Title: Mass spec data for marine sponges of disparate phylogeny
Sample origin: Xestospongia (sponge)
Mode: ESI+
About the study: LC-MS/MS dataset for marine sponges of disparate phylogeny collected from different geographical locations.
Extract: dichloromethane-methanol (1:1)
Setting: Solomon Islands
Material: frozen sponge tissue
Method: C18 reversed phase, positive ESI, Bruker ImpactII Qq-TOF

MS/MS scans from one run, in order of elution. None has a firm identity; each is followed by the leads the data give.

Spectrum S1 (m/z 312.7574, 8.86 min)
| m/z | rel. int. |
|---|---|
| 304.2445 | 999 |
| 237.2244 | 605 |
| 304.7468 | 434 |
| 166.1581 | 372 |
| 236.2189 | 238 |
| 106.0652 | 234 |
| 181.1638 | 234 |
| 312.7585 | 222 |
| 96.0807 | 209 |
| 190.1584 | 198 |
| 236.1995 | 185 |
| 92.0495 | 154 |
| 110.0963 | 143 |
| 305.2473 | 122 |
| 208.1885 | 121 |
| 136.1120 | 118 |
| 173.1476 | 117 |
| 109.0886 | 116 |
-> Low-mass fragments fit 110.0963 C7H12N+, 106.0652 C7H8N+, 96.0807 C6H10N+, 92.0495 C6H6N+. No confident formula. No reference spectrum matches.

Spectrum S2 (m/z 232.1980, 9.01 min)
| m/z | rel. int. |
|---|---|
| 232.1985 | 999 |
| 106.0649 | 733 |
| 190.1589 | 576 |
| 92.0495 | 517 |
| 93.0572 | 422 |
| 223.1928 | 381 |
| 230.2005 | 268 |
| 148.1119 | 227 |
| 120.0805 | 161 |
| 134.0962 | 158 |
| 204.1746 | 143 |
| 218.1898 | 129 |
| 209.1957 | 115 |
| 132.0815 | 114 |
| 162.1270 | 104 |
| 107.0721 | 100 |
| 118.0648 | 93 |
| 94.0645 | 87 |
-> No confident formula. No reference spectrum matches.

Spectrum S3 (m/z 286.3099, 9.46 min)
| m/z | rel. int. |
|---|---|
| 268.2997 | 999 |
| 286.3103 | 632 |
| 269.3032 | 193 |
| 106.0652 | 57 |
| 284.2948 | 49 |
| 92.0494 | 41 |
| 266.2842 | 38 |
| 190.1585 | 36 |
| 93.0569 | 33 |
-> [M+H]+ of C18H39NO; a weak lead is 1-aminooctadecan-4-ol, CCCCCCCCCCCCCCC(O)CCCN or something close to it. Confidence 0.52.
Fragment ions: 268.2997 C18H38N+ loss of H2O | 286.3103 precursor

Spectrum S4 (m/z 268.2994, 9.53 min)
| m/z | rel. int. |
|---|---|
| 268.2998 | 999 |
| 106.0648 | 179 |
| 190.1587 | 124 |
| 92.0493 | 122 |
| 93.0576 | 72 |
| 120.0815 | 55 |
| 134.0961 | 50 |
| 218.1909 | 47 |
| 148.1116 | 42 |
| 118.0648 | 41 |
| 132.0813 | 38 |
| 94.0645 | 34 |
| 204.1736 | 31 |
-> The ion is C18H38N+. This ion alone may not settle the call.

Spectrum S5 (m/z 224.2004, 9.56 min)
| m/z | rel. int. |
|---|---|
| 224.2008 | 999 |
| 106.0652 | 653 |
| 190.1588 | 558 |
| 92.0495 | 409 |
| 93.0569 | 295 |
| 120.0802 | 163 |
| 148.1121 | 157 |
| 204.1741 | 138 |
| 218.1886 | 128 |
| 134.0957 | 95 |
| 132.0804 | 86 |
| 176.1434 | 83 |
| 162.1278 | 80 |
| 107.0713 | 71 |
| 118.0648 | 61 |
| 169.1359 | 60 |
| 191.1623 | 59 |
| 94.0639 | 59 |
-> Candidate ion formulas, none certain: C14H26NO+ (67% of fragment height). Top candidate: [M+H]+ of C14H25NO. If C14H26NO+: main product ions: 176.1434 C12H18N+, 162.1278 C11H16N+, 106.0652 C7H8N+, 94.0639 C6H8N+, 92.0495 C6H6N+. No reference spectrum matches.

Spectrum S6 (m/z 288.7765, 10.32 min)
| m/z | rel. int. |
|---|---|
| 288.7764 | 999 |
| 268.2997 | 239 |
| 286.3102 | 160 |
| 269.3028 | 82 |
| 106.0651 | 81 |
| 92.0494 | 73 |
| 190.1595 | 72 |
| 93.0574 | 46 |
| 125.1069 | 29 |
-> No confident formula. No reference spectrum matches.

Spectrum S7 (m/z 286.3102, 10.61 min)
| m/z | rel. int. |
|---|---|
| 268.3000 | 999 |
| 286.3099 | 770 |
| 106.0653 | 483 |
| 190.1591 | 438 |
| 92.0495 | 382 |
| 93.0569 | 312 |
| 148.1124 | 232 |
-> The ion is C18H40NO+.

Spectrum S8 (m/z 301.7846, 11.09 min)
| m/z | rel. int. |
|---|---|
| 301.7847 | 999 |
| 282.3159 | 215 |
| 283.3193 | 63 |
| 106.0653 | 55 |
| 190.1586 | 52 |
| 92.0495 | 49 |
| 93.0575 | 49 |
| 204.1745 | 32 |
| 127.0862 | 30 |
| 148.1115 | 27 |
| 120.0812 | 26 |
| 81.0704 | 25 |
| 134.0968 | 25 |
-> Low-mass fragments fit 92.0495 C6H6N+, 81.0704 C6H9+. No confident formula. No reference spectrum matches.

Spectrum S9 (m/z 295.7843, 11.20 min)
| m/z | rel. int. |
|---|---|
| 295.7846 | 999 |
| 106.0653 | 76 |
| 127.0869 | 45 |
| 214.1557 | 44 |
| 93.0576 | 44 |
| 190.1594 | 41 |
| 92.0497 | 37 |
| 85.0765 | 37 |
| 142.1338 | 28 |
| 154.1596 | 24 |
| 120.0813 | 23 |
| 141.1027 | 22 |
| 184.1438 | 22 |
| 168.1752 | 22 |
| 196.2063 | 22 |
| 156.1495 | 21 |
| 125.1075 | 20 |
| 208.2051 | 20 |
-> Low-mass fragments fit 92.0497 C6H6N+, 85.0765 C4H9N2+. No confident formula. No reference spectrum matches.

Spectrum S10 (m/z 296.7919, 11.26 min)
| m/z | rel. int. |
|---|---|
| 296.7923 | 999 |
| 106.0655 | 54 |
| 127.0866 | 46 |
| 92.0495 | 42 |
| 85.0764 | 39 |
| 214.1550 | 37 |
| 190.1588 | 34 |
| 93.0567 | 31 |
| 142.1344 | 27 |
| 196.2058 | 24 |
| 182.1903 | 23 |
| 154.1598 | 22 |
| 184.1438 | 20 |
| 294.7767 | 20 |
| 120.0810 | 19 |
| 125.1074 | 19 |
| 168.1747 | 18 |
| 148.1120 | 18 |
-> Low-mass fragments fit 92.0495 C6H6N+, 85.0764 C4H9N2+. No confident formula. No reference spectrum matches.

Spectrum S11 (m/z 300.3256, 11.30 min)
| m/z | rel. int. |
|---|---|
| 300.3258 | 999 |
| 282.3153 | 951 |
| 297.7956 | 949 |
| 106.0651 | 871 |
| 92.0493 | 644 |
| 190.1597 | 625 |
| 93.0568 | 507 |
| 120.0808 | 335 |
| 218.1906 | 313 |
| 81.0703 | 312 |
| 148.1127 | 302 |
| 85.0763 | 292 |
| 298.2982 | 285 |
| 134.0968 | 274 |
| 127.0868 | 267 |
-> Likely formula C19H41NO ([M+H]+, ion C19H42NO+).

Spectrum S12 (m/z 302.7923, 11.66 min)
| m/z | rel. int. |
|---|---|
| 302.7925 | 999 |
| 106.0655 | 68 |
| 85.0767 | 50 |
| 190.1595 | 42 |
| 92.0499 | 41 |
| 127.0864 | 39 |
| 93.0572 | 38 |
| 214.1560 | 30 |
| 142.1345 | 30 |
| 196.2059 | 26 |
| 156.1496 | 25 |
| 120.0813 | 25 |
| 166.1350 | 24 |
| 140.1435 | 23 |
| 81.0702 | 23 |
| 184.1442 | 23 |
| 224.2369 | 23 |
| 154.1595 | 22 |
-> Low-mass fragments fit 92.0499 C6H6N+, 85.0767 C4H9N2+, 81.0702 C6H9+. No confident formula. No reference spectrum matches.

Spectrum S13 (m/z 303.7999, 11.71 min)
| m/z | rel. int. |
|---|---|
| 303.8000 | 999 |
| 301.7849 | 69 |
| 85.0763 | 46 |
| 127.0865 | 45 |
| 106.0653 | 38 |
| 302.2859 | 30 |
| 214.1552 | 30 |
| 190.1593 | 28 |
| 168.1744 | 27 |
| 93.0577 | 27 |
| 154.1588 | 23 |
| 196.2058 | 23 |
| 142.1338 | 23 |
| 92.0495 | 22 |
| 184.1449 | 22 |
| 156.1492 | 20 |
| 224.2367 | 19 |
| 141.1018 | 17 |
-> Low-mass fragments fit 92.0495 C6H6N+, 85.0763 C4H9N2+. No confident formula. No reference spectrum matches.

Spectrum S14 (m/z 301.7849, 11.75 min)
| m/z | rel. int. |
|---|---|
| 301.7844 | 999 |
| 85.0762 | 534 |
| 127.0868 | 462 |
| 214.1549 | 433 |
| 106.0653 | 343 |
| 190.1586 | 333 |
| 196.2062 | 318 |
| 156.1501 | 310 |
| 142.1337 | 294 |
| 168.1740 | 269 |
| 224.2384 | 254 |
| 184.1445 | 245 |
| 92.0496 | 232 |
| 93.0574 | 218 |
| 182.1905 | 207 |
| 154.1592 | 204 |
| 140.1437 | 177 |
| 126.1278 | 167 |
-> Low-mass fragments fit 92.0496 C6H6N+, 85.0762 C4H9N2+. No confident formula. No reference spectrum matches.

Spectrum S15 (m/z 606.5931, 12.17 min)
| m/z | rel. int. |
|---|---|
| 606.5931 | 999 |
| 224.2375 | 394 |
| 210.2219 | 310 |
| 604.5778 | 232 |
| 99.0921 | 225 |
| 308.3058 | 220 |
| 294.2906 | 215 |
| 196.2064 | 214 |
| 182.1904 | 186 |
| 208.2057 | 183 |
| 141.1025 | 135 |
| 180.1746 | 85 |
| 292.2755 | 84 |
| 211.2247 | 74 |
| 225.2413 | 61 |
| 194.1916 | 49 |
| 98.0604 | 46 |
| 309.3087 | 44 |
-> Low-mass fragments fit 99.0921 C5H11N2+. Candidate ion formulas, none certain: C38H76N3O2+ (89% of fragment height). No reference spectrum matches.

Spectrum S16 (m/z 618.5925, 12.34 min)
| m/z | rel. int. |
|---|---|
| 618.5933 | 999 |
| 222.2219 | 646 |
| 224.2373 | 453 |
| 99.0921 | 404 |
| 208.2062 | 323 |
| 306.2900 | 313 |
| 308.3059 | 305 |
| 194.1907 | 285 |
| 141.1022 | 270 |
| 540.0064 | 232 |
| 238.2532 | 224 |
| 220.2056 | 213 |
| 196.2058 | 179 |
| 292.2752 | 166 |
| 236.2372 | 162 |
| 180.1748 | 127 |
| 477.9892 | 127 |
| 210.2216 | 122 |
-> Low-mass fragments fit 99.0921 C5H11N2+. Candidate ion formulas, none certain: C39H76N3O2+ (88% of fragment height). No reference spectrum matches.

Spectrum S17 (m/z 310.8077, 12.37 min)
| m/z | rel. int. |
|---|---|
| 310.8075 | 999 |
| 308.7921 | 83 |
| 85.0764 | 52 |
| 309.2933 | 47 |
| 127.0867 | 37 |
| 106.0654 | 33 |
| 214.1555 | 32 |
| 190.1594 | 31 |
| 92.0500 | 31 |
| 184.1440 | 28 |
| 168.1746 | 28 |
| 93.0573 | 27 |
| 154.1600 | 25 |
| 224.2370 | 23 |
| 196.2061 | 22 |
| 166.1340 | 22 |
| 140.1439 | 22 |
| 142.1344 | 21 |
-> Low-mass fragments fit 106.0654 C7H8N+, 92.0500 C6H6N+, 85.0764 C4H9N2+. No confident formula. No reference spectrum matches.

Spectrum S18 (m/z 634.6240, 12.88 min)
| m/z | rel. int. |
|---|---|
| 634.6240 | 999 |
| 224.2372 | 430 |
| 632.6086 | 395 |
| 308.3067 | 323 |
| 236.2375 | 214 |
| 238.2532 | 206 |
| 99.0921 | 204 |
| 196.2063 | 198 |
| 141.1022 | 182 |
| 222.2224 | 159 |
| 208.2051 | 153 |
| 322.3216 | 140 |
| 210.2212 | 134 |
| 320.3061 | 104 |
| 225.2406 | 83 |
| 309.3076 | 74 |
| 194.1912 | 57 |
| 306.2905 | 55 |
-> Low-mass fragments fit 99.0921 C5H11N2+. Candidate ion formulas, none certain: C40H80N3O2+ (92% of fragment height). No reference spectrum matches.

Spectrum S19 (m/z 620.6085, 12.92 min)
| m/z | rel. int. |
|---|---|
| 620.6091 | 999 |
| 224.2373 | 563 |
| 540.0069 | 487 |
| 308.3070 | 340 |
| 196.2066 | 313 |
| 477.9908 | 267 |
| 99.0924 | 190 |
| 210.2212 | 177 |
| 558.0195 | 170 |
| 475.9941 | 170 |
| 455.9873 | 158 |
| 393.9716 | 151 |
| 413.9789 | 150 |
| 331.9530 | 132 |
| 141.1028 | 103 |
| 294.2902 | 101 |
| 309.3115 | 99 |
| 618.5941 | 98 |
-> Low-mass fragments fit 141.1028 C7H13N2O+, 99.0924 C5H11N2+. No confident formula. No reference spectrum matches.

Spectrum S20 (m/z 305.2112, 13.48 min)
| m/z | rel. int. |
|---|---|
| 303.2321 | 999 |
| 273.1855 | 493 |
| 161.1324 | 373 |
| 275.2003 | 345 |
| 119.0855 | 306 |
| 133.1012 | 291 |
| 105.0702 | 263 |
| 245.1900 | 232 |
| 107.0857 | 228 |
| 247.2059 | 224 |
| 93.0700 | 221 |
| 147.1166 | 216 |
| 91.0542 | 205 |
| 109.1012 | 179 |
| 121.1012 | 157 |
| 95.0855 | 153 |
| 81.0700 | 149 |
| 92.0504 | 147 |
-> The ion is C19H29O3+. Confidence 0.99.
Fragment ions: 81.0700 C6H9+ | 91.0542 C7H7+ | 93.0700 C7H9+ | 95.0855 C7H11+ | 105.0702 C8H9+ | 107.0857 C8H11+ loss of C11H18O3 | 109.1012 C8H13+ loss of C11H16O3 | 119.0855 C9H11+ loss of C10H18O3 | 121.1012 C9H13+ loss of C10H16O3 | 133.1012 C10H13+ loss of C9H16O3 | 147.1166 C11H15+ loss of C8H14O3 | 161.1324 C12H17+ loss of C7H12O3 | 245.1900 C17H25O+ loss of C2H4O2 | 247.2059 C17H27O+ loss of C2H2O2 | 273.1855 C18H25O2+ loss of CH4O | 275.2003 C18H27O2+ loss of CH2O

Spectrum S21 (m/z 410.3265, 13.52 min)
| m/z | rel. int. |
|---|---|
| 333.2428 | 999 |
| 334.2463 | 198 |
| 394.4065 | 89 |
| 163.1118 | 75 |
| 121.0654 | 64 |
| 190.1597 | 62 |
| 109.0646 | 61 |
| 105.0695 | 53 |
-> Best ion formula, uncertain: C24H44NO4+. Confidence 0.69.
Fragment ions: 105.0695 C8H9+ | 109.0646 C7H9O+ | 121.0654 C8H9O+ | 163.1118 C11H15O+ | 333.2428 C21H33O3+ loss of C3H11NO

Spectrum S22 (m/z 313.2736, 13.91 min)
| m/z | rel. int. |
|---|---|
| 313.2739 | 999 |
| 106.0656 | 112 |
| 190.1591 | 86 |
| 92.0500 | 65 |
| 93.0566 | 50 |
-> Best ion formula, uncertain: C19H37O3+. A better scan would help confirm this.

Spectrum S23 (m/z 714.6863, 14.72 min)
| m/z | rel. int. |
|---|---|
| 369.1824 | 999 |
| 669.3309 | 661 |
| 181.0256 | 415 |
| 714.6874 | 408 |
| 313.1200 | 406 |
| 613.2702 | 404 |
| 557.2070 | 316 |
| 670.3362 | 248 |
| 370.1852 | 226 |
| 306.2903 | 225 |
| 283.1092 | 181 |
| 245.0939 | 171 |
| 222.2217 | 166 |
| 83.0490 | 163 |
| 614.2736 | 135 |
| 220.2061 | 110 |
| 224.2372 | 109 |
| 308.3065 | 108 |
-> No confident formula. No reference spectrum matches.

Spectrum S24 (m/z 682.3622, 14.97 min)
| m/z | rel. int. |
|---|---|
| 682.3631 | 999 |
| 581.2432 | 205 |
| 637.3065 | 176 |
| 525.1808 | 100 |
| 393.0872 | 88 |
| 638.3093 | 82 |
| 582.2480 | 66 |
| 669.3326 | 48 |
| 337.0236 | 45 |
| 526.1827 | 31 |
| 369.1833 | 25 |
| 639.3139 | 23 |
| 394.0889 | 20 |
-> Neutral losses: C2H7N to 637.3065. Candidate ion formulas, none certain: C35H56NO10S+ (93% of fragment height). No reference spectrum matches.

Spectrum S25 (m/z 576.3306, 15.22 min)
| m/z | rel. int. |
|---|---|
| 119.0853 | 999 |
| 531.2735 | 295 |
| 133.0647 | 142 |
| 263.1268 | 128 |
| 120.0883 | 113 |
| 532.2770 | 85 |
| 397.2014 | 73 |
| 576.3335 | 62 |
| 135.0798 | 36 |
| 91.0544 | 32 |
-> Neutral losses: C2H7N to 531.2735. Low-mass fragments fit 119.0853 C9H11+. No confident formula. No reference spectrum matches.
